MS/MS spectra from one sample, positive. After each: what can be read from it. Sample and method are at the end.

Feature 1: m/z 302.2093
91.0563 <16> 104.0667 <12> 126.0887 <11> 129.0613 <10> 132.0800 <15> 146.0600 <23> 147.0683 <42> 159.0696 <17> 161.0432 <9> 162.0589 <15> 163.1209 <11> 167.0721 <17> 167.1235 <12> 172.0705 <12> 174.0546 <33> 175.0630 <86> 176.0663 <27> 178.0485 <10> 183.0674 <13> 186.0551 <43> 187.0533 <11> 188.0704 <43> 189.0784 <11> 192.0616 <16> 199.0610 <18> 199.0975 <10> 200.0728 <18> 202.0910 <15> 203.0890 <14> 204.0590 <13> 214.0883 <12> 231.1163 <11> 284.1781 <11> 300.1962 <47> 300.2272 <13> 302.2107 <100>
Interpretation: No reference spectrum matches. Formula candidates: C19H28NO2+ (44% of fragment height). Retention 609 s.

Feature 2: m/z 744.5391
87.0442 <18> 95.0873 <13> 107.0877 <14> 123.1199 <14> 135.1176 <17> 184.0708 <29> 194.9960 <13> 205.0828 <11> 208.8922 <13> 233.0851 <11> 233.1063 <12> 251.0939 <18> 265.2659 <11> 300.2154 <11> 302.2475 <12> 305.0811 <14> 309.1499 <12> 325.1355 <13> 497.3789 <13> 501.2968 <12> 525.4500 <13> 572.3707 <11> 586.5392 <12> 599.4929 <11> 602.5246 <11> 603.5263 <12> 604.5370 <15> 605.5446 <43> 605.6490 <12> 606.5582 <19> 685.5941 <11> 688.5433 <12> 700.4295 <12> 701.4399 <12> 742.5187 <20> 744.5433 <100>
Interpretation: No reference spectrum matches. No formula scored well. Fragments with one fitting formula: 135.1176 C10H15+, 87.0442 C4H7O2+. Retention 672 s.

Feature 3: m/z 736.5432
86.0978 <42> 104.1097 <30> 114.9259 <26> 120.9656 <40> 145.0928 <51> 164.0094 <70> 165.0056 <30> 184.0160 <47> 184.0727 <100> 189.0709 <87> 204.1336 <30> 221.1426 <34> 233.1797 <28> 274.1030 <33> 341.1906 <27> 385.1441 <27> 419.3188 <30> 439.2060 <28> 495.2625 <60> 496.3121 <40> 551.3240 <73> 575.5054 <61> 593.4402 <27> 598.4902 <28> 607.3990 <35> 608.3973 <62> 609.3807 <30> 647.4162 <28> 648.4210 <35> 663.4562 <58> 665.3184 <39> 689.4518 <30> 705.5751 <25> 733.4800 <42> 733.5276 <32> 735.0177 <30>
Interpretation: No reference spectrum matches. Formula candidates: C39H79NO9P+ (77% of fragment height). Fragments with one fitting formula: 86.0978 C5H12N+. Retention 774 s.

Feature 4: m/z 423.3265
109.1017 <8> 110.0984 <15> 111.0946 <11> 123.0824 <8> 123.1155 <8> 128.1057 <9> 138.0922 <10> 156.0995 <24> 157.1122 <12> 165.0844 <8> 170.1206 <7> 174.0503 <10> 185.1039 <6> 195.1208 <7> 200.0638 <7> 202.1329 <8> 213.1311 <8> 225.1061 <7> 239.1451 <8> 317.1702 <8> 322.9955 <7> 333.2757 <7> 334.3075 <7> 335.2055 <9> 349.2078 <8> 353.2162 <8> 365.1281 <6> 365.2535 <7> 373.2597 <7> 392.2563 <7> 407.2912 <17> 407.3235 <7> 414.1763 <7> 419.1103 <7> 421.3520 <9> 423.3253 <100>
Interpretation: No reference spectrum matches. No formula scored well. Fragments with one fitting formula: 138.0922 C8H12NO+, 109.1017 C8H13+. Retention 613 s.

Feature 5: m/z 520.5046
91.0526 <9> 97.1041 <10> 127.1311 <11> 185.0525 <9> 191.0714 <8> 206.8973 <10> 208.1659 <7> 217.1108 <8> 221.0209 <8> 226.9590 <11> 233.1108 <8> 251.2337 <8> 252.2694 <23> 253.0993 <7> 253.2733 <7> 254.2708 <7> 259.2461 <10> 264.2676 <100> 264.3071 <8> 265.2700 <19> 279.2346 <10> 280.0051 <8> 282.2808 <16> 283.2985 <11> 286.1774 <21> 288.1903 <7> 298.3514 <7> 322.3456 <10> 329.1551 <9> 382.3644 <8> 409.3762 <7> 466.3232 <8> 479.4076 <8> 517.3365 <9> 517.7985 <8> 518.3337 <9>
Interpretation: Probably Cer 34:1;O2, C34H67NO3, as [M+H-H2O]+. A better scan would help confirm this. Retention 749 s.
Peaks:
- 322.3456 C22H44N+
- 283.2985 C19H39O+
- 282.2808 C18H36NO+
- 264.2676 C18H34N+
- 252.2694 C17H34N+

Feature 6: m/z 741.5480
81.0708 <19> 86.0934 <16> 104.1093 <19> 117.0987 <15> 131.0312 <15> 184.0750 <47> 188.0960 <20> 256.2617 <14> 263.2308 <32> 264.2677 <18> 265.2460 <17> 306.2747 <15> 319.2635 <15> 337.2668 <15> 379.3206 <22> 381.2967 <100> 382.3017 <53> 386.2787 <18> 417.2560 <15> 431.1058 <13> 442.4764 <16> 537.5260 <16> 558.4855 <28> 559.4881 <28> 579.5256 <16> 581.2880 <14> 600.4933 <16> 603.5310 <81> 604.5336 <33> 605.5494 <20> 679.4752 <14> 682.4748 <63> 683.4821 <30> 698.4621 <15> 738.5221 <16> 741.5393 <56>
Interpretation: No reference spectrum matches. No formula scored well. Precursor loses C3H9N to 682.4748. Fragments with one fitting formula: 81.0708 C6H9+. Retention 541 s.

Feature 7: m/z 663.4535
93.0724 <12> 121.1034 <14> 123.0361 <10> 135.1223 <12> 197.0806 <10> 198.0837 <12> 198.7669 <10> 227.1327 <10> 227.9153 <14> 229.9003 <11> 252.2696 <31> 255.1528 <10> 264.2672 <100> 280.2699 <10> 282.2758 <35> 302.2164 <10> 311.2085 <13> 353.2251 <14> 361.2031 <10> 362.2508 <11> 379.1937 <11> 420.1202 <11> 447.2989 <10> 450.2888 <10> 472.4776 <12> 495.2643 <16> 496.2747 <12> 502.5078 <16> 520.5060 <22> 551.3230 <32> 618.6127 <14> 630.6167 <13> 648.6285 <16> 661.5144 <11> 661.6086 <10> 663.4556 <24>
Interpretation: Composition C42H64O4P+; not identified further. A better scan would help confirm this. Much of the strong signal is not assigned to this ion. Retention 536 s.

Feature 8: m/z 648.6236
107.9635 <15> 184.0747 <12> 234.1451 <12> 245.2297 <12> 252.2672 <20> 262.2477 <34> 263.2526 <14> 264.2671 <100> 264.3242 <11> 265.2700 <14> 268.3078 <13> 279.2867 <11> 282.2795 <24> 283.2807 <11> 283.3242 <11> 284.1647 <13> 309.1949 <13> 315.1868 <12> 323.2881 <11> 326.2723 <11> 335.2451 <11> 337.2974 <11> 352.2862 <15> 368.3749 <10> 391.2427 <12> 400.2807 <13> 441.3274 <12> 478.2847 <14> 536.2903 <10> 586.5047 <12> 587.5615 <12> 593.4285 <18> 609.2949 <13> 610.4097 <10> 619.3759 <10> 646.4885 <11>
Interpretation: Composition C42H82NO3+; not identified further. A better scan would help confirm this. Retention 636 s.

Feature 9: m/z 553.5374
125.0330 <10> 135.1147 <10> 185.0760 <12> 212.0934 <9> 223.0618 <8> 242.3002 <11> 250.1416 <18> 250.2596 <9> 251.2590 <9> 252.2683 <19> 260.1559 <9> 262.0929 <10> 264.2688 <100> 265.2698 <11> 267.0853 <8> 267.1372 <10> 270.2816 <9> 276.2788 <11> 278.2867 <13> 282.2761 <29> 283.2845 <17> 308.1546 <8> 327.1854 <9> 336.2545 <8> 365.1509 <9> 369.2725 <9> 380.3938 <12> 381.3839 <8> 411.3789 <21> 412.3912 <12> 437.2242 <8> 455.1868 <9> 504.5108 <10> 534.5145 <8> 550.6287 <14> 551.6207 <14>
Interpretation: Ion formula probably C35H70NO3+. The selected precursor is its M+1 isotope peak. Retention 564 s.

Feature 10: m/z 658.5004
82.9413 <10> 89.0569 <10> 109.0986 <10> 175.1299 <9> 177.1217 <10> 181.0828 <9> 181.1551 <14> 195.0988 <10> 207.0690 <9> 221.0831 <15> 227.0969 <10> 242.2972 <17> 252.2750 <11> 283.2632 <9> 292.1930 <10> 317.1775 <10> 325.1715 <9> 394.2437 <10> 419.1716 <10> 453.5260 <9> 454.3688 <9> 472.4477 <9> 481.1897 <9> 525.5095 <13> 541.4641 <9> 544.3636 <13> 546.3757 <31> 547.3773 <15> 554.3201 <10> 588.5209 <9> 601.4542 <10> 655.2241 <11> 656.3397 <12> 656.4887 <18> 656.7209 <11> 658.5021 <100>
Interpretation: Ion formula probably C38H69NNaO6+. This ion alone may not settle the call. Retention 684 s.

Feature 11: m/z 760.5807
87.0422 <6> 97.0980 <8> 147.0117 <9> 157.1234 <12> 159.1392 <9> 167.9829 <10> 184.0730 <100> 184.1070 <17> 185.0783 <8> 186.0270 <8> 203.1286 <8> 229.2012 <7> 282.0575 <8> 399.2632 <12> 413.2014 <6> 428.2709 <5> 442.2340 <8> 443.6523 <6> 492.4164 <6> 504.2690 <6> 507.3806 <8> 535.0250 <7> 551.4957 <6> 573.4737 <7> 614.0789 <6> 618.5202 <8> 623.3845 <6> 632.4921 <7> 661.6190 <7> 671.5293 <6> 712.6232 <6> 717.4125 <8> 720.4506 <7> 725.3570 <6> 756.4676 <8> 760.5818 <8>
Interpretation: Probably PC 34:1, C42H82NO8P, as [M+H]+. Retention 729 s.
Peaks:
- 760.5818 C42H83NO8P+ (precursor)
- 618.5202 C35H73NO5P+
- 507.3806 C27H56O6P+
- 492.4164 C27H59NO4P+
- 399.2632 C22H40O4P+
- 203.1286 C10H19O4+
- 184.0730 C5H15NO4P+
- 159.1392 C9H19O2+
- 157.1234 C9H17O2+

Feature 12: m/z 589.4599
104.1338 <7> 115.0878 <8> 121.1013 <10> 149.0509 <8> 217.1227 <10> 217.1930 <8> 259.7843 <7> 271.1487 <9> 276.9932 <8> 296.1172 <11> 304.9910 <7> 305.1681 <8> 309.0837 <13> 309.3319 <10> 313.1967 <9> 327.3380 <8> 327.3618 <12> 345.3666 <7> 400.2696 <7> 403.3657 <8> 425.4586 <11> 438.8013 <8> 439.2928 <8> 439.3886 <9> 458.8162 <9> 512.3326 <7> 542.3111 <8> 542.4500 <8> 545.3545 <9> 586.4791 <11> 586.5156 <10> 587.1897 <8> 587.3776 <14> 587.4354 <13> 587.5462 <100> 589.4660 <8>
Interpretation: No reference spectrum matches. No formula scored well. Fragments with one fitting formula: 121.1013 C9H13+, 115.0878 C5H11N2O+. Retention 656 s.

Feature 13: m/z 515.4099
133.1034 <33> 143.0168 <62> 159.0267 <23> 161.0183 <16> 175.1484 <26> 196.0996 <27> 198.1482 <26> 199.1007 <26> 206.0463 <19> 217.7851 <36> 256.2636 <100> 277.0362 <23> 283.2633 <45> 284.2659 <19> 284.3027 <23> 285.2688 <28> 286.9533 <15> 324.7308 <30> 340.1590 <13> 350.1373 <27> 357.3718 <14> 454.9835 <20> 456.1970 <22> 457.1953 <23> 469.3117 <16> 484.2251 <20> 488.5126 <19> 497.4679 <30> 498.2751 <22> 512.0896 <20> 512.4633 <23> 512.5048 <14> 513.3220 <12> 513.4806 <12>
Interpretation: Ion formula probably C30H59O4S+. A better scan would help confirm this. Retention 763 s.

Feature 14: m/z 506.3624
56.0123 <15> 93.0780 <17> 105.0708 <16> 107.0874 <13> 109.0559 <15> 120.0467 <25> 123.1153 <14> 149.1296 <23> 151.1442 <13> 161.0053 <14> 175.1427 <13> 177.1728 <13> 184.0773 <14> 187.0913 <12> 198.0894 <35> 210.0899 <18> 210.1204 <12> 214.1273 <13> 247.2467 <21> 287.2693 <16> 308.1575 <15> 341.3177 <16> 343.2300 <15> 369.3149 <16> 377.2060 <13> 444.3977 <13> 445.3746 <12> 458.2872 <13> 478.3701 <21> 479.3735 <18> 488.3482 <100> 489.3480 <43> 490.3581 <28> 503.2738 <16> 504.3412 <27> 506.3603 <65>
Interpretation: Ion formula probably C26H53NO6P+. A better scan would help confirm this. Retention 602 s.

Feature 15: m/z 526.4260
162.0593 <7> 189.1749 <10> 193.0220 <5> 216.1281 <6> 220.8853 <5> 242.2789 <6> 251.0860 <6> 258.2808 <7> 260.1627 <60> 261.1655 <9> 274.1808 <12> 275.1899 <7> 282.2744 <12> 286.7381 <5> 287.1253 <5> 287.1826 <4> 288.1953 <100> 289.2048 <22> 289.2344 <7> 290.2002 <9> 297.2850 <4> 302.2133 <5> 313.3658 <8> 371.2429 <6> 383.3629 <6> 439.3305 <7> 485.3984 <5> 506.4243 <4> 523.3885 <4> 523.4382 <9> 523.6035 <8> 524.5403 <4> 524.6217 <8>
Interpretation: Ion formula probably C34H56NO3+. Retention 766 s.
Peaks:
- 485.3984 C32H53O3+ loss of C2H3N
- 302.2133 C19H28NO2+
- 288.1953 C18H26NO2+
- 274.1808 C17H24NO2+
- 260.1627 C16H22NO2+
- 258.2808 C16H36NO+

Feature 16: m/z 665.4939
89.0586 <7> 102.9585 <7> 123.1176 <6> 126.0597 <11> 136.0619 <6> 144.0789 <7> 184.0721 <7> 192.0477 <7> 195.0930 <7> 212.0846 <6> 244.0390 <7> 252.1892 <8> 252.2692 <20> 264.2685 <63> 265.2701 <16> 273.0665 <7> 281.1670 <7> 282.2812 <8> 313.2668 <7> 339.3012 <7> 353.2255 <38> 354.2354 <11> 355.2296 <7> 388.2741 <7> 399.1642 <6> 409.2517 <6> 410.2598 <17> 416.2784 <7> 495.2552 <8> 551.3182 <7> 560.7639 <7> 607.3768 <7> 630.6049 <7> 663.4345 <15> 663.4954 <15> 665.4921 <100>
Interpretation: A weak lead: PE 30:0, C35H70NO8P, [M+H]+. The selected precursor is its M+1 isotope peak. Retention 568 s.

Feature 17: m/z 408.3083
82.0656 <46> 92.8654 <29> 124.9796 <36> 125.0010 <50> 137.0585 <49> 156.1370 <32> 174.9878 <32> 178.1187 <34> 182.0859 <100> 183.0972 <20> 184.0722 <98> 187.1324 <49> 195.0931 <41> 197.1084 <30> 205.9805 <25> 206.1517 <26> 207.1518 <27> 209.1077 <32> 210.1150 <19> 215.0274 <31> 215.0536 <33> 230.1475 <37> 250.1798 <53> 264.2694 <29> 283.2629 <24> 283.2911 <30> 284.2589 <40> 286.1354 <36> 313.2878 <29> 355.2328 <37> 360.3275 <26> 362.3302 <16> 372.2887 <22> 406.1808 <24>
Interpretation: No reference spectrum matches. No formula scored well. Precursor loses 2 H2O to 372.2887. Fragments with one fitting formula: 82.0656 C5H8N+. Retention 540 s.

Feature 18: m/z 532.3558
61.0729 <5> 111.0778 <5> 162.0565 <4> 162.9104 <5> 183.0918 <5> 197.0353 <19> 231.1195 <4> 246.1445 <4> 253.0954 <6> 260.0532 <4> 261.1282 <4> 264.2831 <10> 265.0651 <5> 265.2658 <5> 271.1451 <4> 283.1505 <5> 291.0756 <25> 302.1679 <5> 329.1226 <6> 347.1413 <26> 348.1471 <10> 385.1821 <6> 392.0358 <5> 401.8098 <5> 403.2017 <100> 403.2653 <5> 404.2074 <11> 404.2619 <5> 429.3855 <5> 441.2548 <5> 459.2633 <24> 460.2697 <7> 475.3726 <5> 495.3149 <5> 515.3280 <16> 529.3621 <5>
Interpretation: Ion formula probably C33H46N3O3+. Retention 575 s.
Peaks:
- 515.3280 C33H43N2O3+ loss of NH3
- 459.2633 C29H35N2O3+ loss of C4H11N
- 404.2619 C27H34NO2+
- 403.2653 C28H35O2+
- 403.2017 C25H27N2O3+
- 347.1413 C21H19N2O3+
- 291.0756 C17H11N2O3+
- 283.1505 C22H19+
- 271.1451 C16H19N2O2+
- 265.2658 C17H33N2+
- 261.1282 C19H17O+
- 253.0954 C15H13N2O2+
- 183.0918 C12H11N2+

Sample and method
Source given for the study: Homo sapiens
Acquired on: maXis
Preparation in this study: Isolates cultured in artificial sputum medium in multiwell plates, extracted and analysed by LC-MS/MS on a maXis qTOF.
Medium: artificial sputum medium
Material: culture
Project: CF Strains ASM Media
Keywords: Cystic Fibrosis, isolates, pathogen
